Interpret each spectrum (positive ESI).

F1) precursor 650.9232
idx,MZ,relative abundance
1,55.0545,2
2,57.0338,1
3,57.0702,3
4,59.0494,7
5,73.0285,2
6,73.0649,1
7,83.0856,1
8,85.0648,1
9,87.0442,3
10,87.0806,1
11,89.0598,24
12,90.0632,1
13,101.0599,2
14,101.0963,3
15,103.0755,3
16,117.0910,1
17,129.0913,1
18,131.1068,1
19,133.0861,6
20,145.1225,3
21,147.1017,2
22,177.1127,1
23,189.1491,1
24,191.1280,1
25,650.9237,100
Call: Low-mass fragments fit 101.0599 C5H9O2+, 89.0598 C4H9O2+, 87.0442 C4H7O2+, 73.0285 C3H5O2+, 59.0494 C3H7O+, 57.0702 C4H9+, 55.0545 C4H7+. Formula: undetermined. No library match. tR 1183 s.

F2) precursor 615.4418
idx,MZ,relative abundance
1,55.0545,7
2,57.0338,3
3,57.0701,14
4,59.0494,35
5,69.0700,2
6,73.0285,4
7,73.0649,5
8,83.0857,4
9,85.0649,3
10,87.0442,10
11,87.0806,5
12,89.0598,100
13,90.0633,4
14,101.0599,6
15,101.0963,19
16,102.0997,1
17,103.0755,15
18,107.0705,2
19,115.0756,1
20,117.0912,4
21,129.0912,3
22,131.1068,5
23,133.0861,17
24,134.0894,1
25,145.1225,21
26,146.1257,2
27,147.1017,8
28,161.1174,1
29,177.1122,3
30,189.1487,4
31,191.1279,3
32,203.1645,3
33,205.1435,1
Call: Low-mass fragments fit 101.0599 C5H9O2+, 89.0598 C4H9O2+, 87.0442 C4H7O2+, 59.0494 C3H7O+, 57.0701 C4H9+, 55.0545 C4H7+. Formula: undetermined. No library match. tR 1184 s.

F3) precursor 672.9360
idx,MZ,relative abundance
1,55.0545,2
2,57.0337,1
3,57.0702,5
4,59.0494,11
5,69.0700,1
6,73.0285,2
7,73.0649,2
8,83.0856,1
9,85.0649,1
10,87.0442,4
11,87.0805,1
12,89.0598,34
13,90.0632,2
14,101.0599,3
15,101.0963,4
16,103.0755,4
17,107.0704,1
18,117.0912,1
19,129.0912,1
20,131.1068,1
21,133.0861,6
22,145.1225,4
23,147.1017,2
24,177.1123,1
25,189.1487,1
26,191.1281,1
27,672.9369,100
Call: Low-mass fragments fit 101.0599 C5H9O2+, 89.0598 C4H9O2+, 87.0442 C4H7O2+, 73.0285 C3H5O2+, 59.0494 C3H7O+, 57.0702 C4H9+, 55.0545 C4H7+. Formula: undetermined. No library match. tR 1181 s.

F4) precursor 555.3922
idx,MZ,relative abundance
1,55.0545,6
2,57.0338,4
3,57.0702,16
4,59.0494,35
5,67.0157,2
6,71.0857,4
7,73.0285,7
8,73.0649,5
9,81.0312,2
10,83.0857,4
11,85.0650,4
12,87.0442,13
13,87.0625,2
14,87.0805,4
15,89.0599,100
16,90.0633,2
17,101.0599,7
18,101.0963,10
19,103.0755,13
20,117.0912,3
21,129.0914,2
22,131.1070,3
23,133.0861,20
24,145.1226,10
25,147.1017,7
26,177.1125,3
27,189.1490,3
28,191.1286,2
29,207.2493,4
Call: Low-mass fragments fit 101.0963 C6H13O+, 101.0599 C5H9O2+, 89.0599 C4H9O2+, 87.0442 C4H7O2+, 73.0285 C3H5O2+, 59.0494 C3H7O+, 57.0702 C4H9+, 55.0545 C4H7+. Candidate ion formulas, none certain: C31H55O8+, score 0.17. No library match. tR 1176 s.

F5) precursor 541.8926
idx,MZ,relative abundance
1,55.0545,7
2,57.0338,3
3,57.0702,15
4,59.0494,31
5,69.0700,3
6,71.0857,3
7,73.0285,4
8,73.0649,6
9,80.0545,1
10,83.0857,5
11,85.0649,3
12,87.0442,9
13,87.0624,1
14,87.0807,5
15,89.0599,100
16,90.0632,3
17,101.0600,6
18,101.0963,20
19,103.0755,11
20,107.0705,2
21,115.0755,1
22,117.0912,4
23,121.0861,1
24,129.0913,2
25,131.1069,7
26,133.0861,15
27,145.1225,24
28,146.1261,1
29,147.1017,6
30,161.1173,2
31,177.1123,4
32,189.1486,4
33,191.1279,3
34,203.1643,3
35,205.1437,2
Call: Low-mass fragments fit 131.1069 C7H15O2+, 101.0963 C6H13O+, 101.0600 C5H9O2+, 89.0599 C4H9O2+, 87.0807 C5H11O+, 87.0442 C4H7O2+, 59.0494 C3H7O+, 57.0702 C4H9+, 55.0545 C4H7+. Formula: undetermined. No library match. tR 1179 s.

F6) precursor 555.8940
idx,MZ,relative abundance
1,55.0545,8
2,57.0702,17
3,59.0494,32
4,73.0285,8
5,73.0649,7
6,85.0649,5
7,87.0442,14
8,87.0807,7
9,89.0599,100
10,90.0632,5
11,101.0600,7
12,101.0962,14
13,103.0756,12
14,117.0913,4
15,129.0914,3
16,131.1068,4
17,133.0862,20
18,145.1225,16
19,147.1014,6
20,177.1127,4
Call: Low-mass fragments fit 133.0862 C6H13O3+, 103.0756 C5H11O2+, 101.0600 C5H9O2+, 89.0599 C4H9O2+, 87.0807 C5H11O+, 87.0442 C4H7O2+, 73.0649 C4H9O+, 73.0285 C3H5O2+, 59.0494 C3H7O+, 57.0702 C4H9+, 55.0545 C4H7+. Formula: undetermined. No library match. tR 1177 s.

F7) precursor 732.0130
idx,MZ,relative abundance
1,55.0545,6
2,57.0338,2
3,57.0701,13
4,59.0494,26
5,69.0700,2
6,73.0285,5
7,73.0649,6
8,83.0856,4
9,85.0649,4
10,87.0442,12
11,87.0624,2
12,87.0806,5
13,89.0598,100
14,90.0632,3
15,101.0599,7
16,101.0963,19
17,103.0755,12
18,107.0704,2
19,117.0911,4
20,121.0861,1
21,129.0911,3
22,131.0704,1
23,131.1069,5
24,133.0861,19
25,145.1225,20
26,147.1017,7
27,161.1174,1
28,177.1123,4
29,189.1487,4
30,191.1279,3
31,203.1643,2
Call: Low-mass fragments fit 101.0599 C5H9O2+, 89.0598 C4H9O2+, 87.0442 C4H7O2+, 73.0285 C3H5O2+, 59.0494 C3H7O+, 57.0701 C4H9+, 55.0545 C4H7+. Formula: undetermined. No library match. tR 1182 s.

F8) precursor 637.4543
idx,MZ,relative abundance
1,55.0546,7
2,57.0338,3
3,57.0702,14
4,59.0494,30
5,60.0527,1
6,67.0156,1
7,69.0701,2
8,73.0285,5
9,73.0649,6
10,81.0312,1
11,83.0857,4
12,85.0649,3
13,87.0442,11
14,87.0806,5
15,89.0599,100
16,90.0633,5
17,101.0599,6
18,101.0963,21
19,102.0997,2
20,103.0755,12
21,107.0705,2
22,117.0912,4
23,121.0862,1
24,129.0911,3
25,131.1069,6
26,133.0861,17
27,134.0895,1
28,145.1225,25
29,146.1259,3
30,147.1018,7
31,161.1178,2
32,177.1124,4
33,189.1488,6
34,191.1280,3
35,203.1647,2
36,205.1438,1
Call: Low-mass fragments fit 103.0755 C5H11O2+, 101.0963 C6H13O+, 101.0599 C5H9O2+, 89.0599 C4H9O2+, 87.0806 C5H11O+, 87.0442 C4H7O2+, 59.0494 C3H7O+, 57.0702 C4H9+, 55.0546 C4H7+. Candidate ion formulas, none certain: C33H65O11+, score 0.09. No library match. tR 1182 s.

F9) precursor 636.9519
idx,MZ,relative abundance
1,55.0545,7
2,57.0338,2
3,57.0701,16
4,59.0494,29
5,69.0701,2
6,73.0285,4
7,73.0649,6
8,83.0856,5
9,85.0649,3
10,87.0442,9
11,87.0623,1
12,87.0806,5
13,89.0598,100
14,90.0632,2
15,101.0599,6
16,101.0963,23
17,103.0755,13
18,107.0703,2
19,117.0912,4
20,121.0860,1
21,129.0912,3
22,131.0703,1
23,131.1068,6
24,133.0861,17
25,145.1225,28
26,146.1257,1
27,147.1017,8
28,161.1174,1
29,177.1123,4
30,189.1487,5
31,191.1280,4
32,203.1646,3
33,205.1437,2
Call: Low-mass fragments fit 89.0598 C4H9O2+, 87.0806 C5H11O+, 87.0442 C4H7O2+, 59.0494 C3H7O+, 57.0701 C4H9+, 55.0545 C4H7+. Formula: undetermined. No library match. tR 1180 s.

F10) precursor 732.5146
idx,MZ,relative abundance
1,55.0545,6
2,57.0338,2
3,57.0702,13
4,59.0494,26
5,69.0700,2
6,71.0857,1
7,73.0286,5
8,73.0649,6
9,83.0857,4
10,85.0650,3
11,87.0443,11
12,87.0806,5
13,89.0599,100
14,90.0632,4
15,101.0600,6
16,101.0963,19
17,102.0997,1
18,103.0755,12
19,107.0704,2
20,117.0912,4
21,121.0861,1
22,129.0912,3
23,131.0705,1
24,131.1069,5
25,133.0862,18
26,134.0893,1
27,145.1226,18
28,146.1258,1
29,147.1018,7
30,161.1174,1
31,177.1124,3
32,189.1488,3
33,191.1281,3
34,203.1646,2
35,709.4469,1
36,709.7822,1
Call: Low-mass fragments fit 103.0755 C5H11O2+, 101.0963 C6H13O+, 101.0600 C5H9O2+, 89.0599 C4H9O2+, 87.0443 C4H7O2+, 73.0649 C4H9O+, 59.0494 C3H7O+, 57.0702 C4H9+, 55.0545 C4H7+. Candidate ion formulas, none certain: C39H75NO9P+, score 0.17. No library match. tR 1184 s.

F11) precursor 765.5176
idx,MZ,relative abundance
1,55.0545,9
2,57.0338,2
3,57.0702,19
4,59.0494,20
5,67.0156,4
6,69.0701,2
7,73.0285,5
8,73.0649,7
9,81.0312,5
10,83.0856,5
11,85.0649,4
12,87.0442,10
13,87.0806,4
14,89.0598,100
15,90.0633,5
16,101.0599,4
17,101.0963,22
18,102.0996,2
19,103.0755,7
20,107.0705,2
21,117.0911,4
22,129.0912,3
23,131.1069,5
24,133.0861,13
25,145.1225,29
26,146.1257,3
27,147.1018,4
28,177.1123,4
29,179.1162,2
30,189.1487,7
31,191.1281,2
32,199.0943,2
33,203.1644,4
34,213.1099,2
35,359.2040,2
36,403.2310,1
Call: Low-mass fragments fit 101.0963 C6H13O+, 89.0598 C4H9O2+, 87.0442 C4H7O2+, 83.0856 C6H11+, 73.0285 C3H5O2+, 59.0494 C3H7O+, 57.0702 C4H9+, 55.0545 C4H7+. Formula: undetermined. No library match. tR 1182 s.

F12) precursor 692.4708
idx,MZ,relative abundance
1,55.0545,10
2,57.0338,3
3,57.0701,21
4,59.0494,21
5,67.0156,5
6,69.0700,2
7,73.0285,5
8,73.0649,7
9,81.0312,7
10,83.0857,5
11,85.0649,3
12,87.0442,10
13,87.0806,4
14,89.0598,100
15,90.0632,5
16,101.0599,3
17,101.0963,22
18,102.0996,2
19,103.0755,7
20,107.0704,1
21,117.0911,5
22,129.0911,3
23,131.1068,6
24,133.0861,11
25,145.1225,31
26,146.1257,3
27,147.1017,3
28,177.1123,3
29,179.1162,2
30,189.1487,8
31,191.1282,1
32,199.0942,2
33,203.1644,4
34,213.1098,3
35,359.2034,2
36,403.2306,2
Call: Low-mass fragments fit 89.0598 C4H9O2+, 87.0442 C4H7O2+, 83.0857 C6H11+, 59.0494 C3H7O+, 57.0701 C4H9+, 55.0545 C4H7+. Candidate ion formulas, none certain: C39H66NO9+, score 0.18. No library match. tR 1177 s.

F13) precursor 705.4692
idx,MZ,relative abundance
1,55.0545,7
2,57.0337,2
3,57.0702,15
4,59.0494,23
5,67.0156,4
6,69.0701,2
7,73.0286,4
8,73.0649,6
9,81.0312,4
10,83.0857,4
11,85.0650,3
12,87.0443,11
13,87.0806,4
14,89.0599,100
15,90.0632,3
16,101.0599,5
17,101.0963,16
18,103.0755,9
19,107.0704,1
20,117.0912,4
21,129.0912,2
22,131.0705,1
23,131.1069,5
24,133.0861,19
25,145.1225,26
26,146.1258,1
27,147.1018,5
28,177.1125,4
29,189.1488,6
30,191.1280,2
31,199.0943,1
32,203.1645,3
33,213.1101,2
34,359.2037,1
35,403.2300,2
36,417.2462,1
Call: Low-mass fragments fit 131.1069 C7H15O2+, 101.0963 C6H13O+, 101.0599 C5H9O2+, 89.0599 C4H9O2+, 87.0443 C4H7O2+, 59.0494 C3H7O+, 57.0702 C4H9+, 55.0545 C4H7+. Candidate ion formulas, none certain: C37H70O10P+, score 0.42. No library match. tR 1175 s.

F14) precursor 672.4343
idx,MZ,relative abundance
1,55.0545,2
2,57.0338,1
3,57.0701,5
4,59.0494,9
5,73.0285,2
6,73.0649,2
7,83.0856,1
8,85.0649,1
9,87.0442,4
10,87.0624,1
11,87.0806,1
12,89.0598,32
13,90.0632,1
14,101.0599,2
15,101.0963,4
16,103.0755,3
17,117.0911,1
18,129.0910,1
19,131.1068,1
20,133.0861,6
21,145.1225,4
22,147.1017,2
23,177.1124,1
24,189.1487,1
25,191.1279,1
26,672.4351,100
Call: Low-mass fragments fit 101.0599 C5H9O2+, 89.0598 C4H9O2+, 87.0442 C4H7O2+, 73.0285 C3H5O2+, 59.0494 C3H7O+, 57.0701 C4H9+, 55.0545 C4H7+. Candidate ion formulas, none certain: C35H62NO11+, score 0.16. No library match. tR 1178 s.

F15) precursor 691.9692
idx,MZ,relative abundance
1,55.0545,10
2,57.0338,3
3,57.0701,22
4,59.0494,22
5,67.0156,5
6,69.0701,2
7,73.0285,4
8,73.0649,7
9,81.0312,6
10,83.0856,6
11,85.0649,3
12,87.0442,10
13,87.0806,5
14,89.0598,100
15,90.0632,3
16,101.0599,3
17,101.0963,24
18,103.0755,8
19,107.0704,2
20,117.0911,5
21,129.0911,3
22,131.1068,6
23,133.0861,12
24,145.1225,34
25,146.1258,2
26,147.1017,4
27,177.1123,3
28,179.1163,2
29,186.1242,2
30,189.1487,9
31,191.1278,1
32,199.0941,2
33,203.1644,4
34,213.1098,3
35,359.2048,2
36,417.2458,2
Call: Low-mass fragments fit 89.0598 C4H9O2+, 87.0442 C4H7O2+, 83.0856 C6H11+, 59.0494 C3H7O+, 57.0701 C4H9+, 55.0545 C4H7+. Formula: undetermined. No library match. tR 1174 s.

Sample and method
Acquired on: Q Exactive HF
Preparation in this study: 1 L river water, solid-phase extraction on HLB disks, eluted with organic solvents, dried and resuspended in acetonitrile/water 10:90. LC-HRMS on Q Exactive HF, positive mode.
Run details: material: river surface water; method: LC-HRMS Q Exactive HF, positive mode; setting: river, Luxembourg monitoring; extract: solid-phase extraction (HLB disk), acetonitrile/water 10:90
Dataset: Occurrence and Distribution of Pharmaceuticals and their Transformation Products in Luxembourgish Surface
